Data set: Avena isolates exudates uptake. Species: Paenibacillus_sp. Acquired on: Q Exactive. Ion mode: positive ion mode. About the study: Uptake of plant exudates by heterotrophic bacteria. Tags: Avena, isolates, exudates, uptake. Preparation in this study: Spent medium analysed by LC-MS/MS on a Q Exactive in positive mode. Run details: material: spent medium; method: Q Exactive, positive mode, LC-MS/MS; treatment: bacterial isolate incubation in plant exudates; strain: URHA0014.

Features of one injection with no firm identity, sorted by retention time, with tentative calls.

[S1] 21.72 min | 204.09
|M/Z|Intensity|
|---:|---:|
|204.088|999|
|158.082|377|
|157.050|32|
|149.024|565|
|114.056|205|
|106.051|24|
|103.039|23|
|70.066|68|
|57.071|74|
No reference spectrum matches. Formula: undetermined. By mass alone: 70.066 C4H8N+, 57.071 C4H9+.

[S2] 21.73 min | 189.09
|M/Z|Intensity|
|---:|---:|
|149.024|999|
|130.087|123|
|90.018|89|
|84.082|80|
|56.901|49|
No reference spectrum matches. Formula: undetermined. By mass alone: 84.082 C5H10N+.

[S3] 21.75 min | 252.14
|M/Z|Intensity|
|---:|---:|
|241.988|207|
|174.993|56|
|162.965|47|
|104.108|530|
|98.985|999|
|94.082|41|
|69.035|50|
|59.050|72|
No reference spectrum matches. Formula: undetermined. By mass alone: 104.108 C5H14NO+, 69.035 C4H5O+, 59.050 C3H7O+.

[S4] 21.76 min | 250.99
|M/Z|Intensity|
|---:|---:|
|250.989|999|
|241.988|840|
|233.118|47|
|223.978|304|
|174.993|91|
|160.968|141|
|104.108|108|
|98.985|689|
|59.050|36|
Reads as inorganic or metal-containing ion. Estimated probability 0.80.

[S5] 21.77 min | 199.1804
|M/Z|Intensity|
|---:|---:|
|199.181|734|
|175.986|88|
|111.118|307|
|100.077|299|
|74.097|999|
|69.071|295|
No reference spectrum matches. Formula: undetermined. By mass alone: 111.118 C8H15+, 100.077 C5H10NO+, 74.097 C4H12N+, 69.071 C5H9+.

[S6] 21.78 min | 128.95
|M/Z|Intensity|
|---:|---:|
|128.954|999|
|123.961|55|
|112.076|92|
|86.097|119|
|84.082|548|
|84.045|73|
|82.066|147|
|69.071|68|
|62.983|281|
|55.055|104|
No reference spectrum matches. Formula: undetermined.

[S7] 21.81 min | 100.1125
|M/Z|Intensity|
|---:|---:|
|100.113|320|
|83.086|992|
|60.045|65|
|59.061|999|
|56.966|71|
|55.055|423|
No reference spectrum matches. Formula: undetermined. By mass alone: 83.086 C6H11+, 55.055 C4H7+.

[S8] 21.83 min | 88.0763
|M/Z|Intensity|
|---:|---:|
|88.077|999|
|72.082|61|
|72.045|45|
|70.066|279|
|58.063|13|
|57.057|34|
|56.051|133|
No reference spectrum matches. Formula: undetermined. By mass alone: 72.082 C4H10N+, 72.045 C3H6NO+, 70.066 C4H8N+, 56.051 C3H6N+.

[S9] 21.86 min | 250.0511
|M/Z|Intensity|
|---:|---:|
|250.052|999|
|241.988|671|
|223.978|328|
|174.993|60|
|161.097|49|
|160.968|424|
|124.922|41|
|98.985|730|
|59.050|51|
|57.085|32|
Reads as inorganic or metal-containing ion. Estimated probability 0.80.

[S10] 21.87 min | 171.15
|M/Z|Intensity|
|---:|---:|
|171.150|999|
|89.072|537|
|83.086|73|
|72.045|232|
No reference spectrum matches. Formula: undetermined. By mass alone: 89.072 C3H9N2O+, 83.086 C6H11+, 72.045 C3H6NO+.

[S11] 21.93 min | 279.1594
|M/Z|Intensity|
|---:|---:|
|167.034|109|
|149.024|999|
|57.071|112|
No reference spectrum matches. Formula: undetermined. By mass alone: 57.071 C4H9+.

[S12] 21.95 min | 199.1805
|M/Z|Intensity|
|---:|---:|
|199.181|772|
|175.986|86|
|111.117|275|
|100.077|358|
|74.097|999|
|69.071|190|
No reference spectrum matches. Formula: undetermined. By mass alone: 111.117 C8H15+, 100.077 C5H10NO+, 74.097 C4H12N+, 69.071 C5H9+.

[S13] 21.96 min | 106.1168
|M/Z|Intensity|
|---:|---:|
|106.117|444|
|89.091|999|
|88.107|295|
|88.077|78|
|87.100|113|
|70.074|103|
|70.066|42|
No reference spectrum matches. Formula: undetermined.

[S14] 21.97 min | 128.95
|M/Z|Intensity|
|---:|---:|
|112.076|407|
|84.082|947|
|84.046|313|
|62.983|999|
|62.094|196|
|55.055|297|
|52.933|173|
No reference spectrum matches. Formula: undetermined.

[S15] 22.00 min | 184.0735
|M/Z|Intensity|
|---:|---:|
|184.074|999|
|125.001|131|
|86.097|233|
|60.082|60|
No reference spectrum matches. Formula: undetermined. By mass alone: 86.097 C5H12N+, 60.082 C3H10N+.

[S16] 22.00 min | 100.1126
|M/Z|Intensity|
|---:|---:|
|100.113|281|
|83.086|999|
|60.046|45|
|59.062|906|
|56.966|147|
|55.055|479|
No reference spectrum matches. Formula: undetermined. By mass alone: 83.086 C6H11+.
